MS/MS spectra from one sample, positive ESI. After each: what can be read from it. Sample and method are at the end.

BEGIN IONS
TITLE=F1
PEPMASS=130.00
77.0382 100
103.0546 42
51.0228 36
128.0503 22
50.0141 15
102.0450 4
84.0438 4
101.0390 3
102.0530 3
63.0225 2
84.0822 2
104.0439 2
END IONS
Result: Likely inorganic or metal-containing ion. This scan alone may not settle the call. (p = 0.78). RT = 225 s

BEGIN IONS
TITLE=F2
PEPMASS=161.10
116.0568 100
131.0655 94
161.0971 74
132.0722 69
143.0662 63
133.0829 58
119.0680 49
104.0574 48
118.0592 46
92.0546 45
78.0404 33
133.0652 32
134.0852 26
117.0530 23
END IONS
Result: Likely inorganic or metal-containing ion. This scan alone may not settle the call. (p = 0.78). RT = 224 s

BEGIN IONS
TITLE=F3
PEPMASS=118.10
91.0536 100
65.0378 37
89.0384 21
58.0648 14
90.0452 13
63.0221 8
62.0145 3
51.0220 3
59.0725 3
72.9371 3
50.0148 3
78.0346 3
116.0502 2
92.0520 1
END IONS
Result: No confident match or formula. RT = 224 s

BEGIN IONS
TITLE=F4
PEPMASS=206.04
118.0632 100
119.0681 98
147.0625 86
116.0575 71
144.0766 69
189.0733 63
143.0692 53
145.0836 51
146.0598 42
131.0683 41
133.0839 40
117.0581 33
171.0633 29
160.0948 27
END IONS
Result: Unassigned. RT = 223 s

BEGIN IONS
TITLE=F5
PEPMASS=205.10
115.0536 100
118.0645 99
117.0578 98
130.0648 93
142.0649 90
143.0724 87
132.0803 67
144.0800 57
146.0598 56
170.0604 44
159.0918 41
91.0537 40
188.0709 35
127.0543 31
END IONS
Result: Low-mass fragments fit 127.0543 C10H7+. RT = 224 s

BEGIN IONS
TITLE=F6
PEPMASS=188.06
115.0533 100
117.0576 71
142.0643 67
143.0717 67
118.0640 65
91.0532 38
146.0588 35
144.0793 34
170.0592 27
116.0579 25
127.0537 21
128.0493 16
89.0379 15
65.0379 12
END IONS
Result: Likely inorganic or metal-containing ion. This scan alone may not settle the call. (p = 0.78). RT = 223 s

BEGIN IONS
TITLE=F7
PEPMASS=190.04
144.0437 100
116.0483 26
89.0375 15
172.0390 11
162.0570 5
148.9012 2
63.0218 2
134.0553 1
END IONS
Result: Likely inorganic or metal-containing ion. This scan alone may not settle the call. (p = 0.78). RT = 257 s

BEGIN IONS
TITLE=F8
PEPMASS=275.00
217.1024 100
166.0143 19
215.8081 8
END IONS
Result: Likely inorganic or metal-containing ion. This scan alone may not settle the call. (p = 0.78). RT = 249 s

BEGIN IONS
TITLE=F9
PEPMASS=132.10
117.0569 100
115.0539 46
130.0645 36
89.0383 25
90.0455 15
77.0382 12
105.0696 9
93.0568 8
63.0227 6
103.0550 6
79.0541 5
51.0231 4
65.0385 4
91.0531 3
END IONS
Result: Unassigned. The spectrum may be mixed. RT = 224 s

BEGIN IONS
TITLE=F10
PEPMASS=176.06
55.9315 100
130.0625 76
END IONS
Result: Likely inorganic or metal-containing ion. This scan alone may not settle the call. (p = 0.78). RT = 244 s

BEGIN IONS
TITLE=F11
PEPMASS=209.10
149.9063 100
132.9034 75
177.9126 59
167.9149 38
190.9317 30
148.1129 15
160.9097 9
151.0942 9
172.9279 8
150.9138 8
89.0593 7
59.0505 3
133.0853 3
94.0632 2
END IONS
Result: Likely inorganic or metal-containing ion. (p = 0.80). RT = 256 s

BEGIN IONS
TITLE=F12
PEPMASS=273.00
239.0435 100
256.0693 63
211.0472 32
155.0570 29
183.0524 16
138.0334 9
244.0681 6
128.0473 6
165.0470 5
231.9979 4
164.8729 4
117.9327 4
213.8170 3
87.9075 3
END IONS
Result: Likely inorganic or metal-containing ion. This scan alone may not settle the call. (p = 0.78). RT = 243 s

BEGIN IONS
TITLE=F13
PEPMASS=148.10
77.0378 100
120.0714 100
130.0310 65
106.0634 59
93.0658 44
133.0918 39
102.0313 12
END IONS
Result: Likely inorganic or metal-containing ion. This scan alone may not settle the call. (p = 0.78). RT = 257 s

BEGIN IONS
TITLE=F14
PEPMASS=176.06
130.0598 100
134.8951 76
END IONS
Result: Likely inorganic or metal-containing ion. This scan alone may not settle the call. (p = 0.78). RT = 252 s

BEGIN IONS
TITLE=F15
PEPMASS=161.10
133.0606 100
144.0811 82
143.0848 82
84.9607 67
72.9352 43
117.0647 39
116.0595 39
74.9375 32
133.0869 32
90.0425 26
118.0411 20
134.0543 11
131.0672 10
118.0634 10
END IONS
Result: Likely inorganic or metal-containing ion. This scan alone may not settle the call. (p = 0.78). RT = 258 s

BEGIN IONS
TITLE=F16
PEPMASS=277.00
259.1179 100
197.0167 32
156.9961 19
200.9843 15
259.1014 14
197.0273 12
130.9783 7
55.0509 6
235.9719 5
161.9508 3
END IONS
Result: Likely inorganic or metal-containing ion. This scan alone may not settle the call. (p = 0.78). RT = 222 s

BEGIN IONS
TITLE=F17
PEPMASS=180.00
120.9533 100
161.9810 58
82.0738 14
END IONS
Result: Likely inorganic or metal-containing ion. This scan alone may not settle the call. (p = 0.78). RT = 251 s

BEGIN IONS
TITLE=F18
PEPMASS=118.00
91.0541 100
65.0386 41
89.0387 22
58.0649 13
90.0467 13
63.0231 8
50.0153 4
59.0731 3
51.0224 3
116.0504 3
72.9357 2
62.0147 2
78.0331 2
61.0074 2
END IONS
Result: Likely inorganic or metal-containing ion. This scan alone may not settle the call. (p = 0.78). RT = 224 s

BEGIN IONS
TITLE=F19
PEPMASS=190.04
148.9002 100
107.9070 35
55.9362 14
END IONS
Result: Likely inorganic or metal-containing ion. This scan alone may not settle the call. (p = 0.78). RT = 241 s

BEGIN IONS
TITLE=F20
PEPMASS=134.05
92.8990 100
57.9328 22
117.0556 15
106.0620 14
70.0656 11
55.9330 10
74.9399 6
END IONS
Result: Likely inorganic or metal-containing ion. This scan alone may not settle the call. (p = 0.78). RT = 257 s

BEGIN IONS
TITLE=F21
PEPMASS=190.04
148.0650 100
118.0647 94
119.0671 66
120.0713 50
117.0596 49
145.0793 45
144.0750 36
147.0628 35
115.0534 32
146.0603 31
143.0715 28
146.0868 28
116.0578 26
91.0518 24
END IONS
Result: Likely inorganic or metal-containing ion. This scan alone may not settle the call. (p = 0.78) The spectrum may be mixed. RT = 223 s

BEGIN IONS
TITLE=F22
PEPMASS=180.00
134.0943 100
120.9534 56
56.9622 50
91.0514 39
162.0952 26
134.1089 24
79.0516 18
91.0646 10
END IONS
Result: Likely inorganic or metal-containing ion. This scan alone may not settle the call. (p = 0.78). RT = 253 s

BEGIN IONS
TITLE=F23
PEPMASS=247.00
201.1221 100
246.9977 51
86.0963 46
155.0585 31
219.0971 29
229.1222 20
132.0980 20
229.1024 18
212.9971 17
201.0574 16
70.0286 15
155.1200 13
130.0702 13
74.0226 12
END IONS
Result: Likely inorganic or metal-containing ion. This scan alone may not settle the call. (p = 0.78). RT = 225 s

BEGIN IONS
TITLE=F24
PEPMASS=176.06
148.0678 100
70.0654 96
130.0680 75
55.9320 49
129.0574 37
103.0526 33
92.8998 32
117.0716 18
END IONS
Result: Likely inorganic or metal-containing ion. This scan alone may not settle the call. (p = 0.78). RT = 257 s

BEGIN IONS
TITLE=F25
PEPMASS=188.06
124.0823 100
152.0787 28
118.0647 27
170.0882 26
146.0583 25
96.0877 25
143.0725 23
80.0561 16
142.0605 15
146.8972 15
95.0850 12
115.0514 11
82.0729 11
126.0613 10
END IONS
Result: Likely inorganic or metal-containing ion. This scan alone may not settle the call. (p = 0.78). RT = 259 s

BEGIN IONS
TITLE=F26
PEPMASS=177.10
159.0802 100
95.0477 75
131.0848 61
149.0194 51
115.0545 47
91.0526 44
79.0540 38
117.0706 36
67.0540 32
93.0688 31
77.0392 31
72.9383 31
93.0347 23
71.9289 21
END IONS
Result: Low-mass fragments fit 79.0540 C6H7+, 67.0540 C5H7+. RT = 245 s

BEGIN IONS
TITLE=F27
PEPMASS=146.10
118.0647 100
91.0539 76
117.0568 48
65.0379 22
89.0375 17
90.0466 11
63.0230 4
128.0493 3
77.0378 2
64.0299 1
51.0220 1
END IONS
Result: Likely inorganic or metal-containing ion. This scan alone may not settle the call. (p = 0.78). RT = 224 s

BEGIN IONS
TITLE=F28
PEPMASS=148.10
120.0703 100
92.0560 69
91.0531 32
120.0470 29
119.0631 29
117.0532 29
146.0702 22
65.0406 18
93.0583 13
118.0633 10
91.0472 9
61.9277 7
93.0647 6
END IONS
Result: Likely inorganic or metal-containing ion. This scan alone may not settle the call. (p = 0.78). RT = 224 s

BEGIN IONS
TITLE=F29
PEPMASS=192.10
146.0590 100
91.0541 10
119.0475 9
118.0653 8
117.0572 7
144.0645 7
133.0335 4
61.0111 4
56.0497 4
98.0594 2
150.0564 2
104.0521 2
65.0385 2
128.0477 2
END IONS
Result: Low-mass fragments fit 118.0653 C8H8N+, 91.0541 C7H7+. RT = 257 s

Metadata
Organism: Mus musculus
Mass spectrometer: ABI Sciex 5600 TripleTOF
This injection: material: serum; treatment: none (chow diet); genotype: wild type; chromatography: Reversed phase; ACQUITY UPLC BEH C18 (100 x 2.1mm,1.7um)
Dataset: Six tryptophan metabolites in mouse serum
